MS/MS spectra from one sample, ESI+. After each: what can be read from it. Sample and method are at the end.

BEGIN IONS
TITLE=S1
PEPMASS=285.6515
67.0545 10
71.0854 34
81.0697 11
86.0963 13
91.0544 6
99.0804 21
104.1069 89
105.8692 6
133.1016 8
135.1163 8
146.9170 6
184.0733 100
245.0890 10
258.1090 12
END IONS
Small ions: 81.0697 C6H9+, 71.0854 C5H11+, 67.0545 C5H7+. Formula: undetermined. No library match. Retention 13.4 min.

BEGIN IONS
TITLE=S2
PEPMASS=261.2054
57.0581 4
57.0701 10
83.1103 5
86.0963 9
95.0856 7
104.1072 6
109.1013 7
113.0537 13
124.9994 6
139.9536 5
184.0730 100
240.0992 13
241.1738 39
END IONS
Small ions: 86.0963 C5H12N+, 57.0701 C4H9+. Formula: undetermined. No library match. Retention 13.4 min.

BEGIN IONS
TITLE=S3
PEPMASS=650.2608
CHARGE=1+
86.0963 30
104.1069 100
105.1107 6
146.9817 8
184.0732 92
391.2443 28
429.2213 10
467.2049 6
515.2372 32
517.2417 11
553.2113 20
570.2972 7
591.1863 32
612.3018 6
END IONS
Precursor loses C3H9N to 591.1863. Small ions: 104.1069 C5H14NO+, 86.0963 C5H12N+. Possible markers: 104.1069 (choline). Formula: undetermined. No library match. Retention 13.4 min.

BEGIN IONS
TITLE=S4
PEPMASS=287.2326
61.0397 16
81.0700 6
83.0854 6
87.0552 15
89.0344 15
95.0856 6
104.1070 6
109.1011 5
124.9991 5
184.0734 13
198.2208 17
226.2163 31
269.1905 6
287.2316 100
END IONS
Small ions: 109.1011 C8H13+, 104.1070 C5H14NO+, 95.0856 C7H11+, 87.0552 C3H7N2O+, 83.0854 C6H11+, 81.0700 C6H9+. Possible markers: 104.1070 (choline). Formula candidates: C15H31N2O3+, score 0.36. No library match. Retention 13.4 min.

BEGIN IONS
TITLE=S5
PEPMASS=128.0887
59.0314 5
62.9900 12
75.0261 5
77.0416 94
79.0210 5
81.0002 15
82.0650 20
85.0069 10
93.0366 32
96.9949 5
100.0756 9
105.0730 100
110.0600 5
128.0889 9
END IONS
Formula: undetermined. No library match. Retention 13.4 min.

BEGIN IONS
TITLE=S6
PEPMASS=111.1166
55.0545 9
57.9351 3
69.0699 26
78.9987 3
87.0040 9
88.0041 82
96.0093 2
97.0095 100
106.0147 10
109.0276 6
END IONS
Composition C8H15+; not identified further. Some main peaks are unassigned, so the spectrum may be mixed. Retention 13.4 min.

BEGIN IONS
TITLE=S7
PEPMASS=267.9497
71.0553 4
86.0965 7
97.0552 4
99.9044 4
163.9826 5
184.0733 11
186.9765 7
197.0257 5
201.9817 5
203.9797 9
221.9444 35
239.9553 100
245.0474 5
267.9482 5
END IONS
Likely inorganic or metal-containing ion. Confidence 0.65. Retention 13.4 min.

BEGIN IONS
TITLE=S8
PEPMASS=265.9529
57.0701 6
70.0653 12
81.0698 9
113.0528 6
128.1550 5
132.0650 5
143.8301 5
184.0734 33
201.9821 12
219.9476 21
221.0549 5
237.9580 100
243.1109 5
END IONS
Precursor loses CO to 237.9580, CH2O2 to 219.9476. Small ions: 57.0701 C4H9+. Formula: undetermined. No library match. Retention 13.5 min.

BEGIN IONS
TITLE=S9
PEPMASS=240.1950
69.0699 7 C5H9+
83.0854 8 C6H11+
86.0964 9 C5H12N+
95.0853 17 C7H11+
121.1011 11 C9H13+
177.1631 19 C13H21+ loss of CH5NO2
181.0258 20
186.9765 10
194.1899 32 C13H24N+ loss of CH2O2
201.9821 10
203.9791 19
212.2004 8 C13H26NO+ loss of CO
221.9450 56
240.1956 100 C14H26NO2+ (precursor)
END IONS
Composition C14H26NO2+; not identified further. This scan alone may not settle the call. Confidence 0.98. Retention 13.5 min.
Candidates, with the chance of each: 14-amino-14-oxotetradecanoic acid, NC(=O)CCCCCCCCCCCCC(=O)O as [M+H-H2O]+ (in silico): 0.10 | azacyclopentadecane-2,15-dione, O=C1CCCCCCCCCCCCC(=O)N1 as [M+H]+: 0.08 | 13-cyanotridecanoic acid, N#CCCCCCCCCCCCCC(=O)O as [M+H]+: 0.04 | other: 0.78

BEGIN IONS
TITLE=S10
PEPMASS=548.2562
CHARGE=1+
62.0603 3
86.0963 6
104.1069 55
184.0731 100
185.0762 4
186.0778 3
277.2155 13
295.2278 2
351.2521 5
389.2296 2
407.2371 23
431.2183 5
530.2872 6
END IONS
Precursor loses C2H8NO4P to 407.2371. Small ions: 104.1069 C5H14NO+, 86.0963 C5H12N+. Possible markers: 104.1069 (choline). Formula: undetermined. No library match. Retention 13.5 min.

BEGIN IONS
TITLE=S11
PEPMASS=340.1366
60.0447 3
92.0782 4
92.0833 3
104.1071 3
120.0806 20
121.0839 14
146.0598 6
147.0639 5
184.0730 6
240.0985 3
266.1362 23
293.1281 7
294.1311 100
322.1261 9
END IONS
Best ion formula, uncertain: C19H19N2O4+. The selected precursor is its M+1 isotope peak. Retention 13.5 min.

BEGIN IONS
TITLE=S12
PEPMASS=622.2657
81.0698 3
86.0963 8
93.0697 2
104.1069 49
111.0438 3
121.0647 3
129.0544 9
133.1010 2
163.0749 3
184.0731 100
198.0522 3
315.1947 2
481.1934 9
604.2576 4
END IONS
Small ions: 129.0544 C6H9O3+, 104.1069 C5H14NO+, 86.0963 C5H12N+. Possible markers: 104.1069 (choline). Formula candidates: C25H45NNaO15+, score 0.14. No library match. Retention 13.5 min.

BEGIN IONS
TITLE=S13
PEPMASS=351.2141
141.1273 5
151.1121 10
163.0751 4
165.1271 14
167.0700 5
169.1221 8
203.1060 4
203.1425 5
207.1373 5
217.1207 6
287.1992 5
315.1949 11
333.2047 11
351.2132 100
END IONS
Precursor loses H2O to 333.2047, CH2O2 + H2O to 287.1992. Small ions: 169.1221 C10H17O2+, 165.1271 C11H17O+, 151.1121 C10H15O+, 141.1273 C9H17O+. Formula: undetermined. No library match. Retention 13.5 min.

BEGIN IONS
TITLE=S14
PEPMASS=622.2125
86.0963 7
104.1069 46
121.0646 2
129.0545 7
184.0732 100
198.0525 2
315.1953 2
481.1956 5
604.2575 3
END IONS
Small ions: 129.0545 C6H9O3+, 104.1069 C5H14NO+, 86.0963 C5H12N+. Possible markers: 104.1069 (choline). Formula candidates: C29H36NO14+, score 0.82. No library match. Retention 13.5 min.

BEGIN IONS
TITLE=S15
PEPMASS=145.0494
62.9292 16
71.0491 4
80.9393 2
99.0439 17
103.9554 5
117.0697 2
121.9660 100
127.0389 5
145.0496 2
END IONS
Composition C6H9O4+; not identified further. Some main peaks are unassigned, so the spectrum may be mixed. Retention 13.5 min.

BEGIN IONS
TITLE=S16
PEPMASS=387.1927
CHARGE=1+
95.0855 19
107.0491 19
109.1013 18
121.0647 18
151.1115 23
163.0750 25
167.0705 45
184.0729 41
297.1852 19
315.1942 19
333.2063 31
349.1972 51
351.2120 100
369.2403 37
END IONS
Small ions: 167.0705 C9H11O3+, 151.1115 C10H15O+, 121.0647 C8H9O+, 109.1013 C8H13+, 107.0491 C7H7O+, 95.0855 C7H11+. Formula: undetermined. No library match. Retention 13.6 min.

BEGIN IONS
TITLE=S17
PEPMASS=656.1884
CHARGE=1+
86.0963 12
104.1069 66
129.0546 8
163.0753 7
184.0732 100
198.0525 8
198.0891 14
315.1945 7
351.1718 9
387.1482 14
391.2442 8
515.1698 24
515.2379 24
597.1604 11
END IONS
Precursor loses C2H8NO4P to 515.1698. Small ions: 129.0546 C6H9O3+, 104.1069 C5H14NO+, 86.0963 C5H12N+. Possible markers: 104.1069 (choline). Formula: undetermined. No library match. Retention 13.6 min.

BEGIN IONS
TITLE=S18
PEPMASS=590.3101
71.0729 3
86.0963 70 C5H12N+
104.1069 48 C5H14NO+
124.9997 12 C2H6O4P+
163.0152 14 C5H8O4P+
181.0262 4 C5H10O5P+
184.0732 100 C5H15NO4P+
198.0887 6 C6H17NO4P+
516.3074 16 C26H47NO7P+ loss of C2H2O3
518.3198 4
531.1848 7
552.2837 5
554.2825 6
572.2998 3
END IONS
Best ion formula, uncertain: C28H49NO10P+. Confidence 0.75. Retention 13.6 min.

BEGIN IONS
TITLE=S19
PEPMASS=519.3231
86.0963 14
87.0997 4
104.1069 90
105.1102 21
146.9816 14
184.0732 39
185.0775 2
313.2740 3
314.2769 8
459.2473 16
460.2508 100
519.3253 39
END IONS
Precursor loses C3H9N to 460.2508. Small ions: 104.1069 C5H14NO+, 86.0963 C5H12N+. Possible markers: 104.1069 (choline). Formula: undetermined. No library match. Retention 13.6 min.

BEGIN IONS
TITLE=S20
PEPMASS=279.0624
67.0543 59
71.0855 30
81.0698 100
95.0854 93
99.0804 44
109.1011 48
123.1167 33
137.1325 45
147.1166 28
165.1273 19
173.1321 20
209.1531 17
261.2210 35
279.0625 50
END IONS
C15H12NaO4+; most likely C15H12O4 as [M+Na]+. No structure assigned. Retention 13.6 min.

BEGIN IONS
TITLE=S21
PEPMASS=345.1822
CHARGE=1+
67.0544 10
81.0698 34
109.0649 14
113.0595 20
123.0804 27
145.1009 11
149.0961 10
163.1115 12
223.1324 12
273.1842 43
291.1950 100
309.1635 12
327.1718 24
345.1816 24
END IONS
Precursor loses H2O to 327.1718. Small ions: 163.1115 C11H15O+, 149.0961 C10H13O+, 145.1009 C11H13+, 123.0804 C8H11O+, 113.0595 C6H9O2+, 109.0649 C7H9O+, 81.0698 C6H9+, 67.0544 C5H7+. Formula candidates: C18H30ClO4+, score 0.13. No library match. Retention 13.6 min.

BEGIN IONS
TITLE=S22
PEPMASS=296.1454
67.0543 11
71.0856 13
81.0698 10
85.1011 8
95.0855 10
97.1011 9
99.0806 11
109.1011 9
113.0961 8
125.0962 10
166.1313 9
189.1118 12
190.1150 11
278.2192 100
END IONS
Small ions: 125.0962 C8H13O+, 113.0961 C7H13O+, 109.1011 C8H13+, 99.0806 C6H11O+, 97.1011 C7H13+, 95.0855 C7H11+, 85.1011 C6H13+, 81.0698 C6H9+, 71.0856 C5H11+, 67.0543 C5H7+. Formula: undetermined. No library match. Retention 13.6 min.

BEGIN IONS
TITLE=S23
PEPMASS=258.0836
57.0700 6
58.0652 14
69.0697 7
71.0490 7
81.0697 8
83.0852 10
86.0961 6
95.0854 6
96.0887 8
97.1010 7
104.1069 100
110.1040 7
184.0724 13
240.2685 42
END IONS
Best ion formula, uncertain: C15H13O4+. The selected precursor is its M+1 isotope peak. Retention 13.7 min.

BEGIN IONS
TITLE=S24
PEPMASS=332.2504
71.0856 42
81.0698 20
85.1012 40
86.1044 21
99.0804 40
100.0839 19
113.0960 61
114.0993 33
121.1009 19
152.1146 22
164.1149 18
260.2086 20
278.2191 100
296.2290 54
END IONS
Precursor loses 2 H2O to 296.2290, 3 H2O to 278.2191. Small ions: 121.1009 C9H13+, 113.0960 C7H13O+, 99.0804 C6H11O+, 85.1012 C6H13+, 81.0698 C6H9+, 71.0856 C5H11+. Formula: undetermined. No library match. Retention 13.7 min.

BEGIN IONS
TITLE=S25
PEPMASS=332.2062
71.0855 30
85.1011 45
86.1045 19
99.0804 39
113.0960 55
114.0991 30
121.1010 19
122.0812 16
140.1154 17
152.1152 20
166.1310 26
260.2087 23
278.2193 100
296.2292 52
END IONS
Precursor loses HCl to 296.2292. Small ions: 122.0812 C4H12NO3+, 121.1010 C9H13+, 113.0960 C7H13O+, 99.0804 C6H11O+, 85.1011 C6H13+, 71.0855 C5H11+. Formula: undetermined. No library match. Retention 13.7 min.

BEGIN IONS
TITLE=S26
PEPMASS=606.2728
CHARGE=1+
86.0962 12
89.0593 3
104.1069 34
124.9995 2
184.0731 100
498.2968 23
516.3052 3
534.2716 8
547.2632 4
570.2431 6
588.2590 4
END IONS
Small ions: 104.1069 C5H14NO+, 86.0962 C5H12N+. Possible markers: 104.1069 (choline). Formula: undetermined. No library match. Retention 13.7 min.

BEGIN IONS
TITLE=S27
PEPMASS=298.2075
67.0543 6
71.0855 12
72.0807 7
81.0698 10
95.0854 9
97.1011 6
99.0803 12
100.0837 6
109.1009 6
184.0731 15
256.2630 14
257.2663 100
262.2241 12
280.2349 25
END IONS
Small ions: 97.1011 C7H13+, 95.0854 C7H11+, 81.0698 C6H9+, 72.0807 C4H10N+, 71.0855 C5H11+, 67.0543 C5H7+. Formula: undetermined. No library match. Retention 13.7 min.

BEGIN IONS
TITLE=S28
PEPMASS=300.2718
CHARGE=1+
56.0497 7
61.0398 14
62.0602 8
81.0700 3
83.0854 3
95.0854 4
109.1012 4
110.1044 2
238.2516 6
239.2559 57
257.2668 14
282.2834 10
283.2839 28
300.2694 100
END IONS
Precursor loses HNCO to 257.2668. Small ions: 95.0854 C7H11+, 62.0602 C2H8NO+, 56.0497 C3H6N+. Formula: undetermined. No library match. Retention 13.7 min.

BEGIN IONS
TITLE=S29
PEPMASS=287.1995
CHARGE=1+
62.0602 10
81.0698 10 C6H9+
95.0853 5 C7H11+
97.0648 14 C6H9O+
107.0858 6 C8H11+
145.1011 8 C11H13+
159.1163 5 C12H15+
173.1326 16 C13H17+
175.0159 5
209.1308 5
251.1790 17 C19H23+ loss of 2 H2O
269.1897 100 C19H25O+ loss of H2O
270.2517 6
287.2000 94 C19H27O2+ (precursor)
END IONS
C19H27O2+; most likely C19H26O2 as [M+H]+. No structure assigned. Likely class: Steroids and steroid derivatives. Confidence 0.82. Retention 13.7 min.
Candidates for C19H26O2 [M+H]+, with the chance of each: CC12CCC3C(CC=C4CC(O)CCC43C)C1=CCC2=O: 0.15 | CC12CCC3C(C=CC4=CCC(O)CC43C)C1CCC2=O: 0.05 | CC12CCC3C(CC=C4CCCC(=O)C43C)C1CCC2=O: 0.05 | other: 0.75

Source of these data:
Organism: Homo sapiens
Sample metadata: method: LC-MS/MS positive, data-dependent MS2 setting IE2; material: serum (reference material SRM 971)
Title: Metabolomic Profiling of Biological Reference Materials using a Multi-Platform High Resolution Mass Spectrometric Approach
Tags: Metabolomics, Biofluid
Accession: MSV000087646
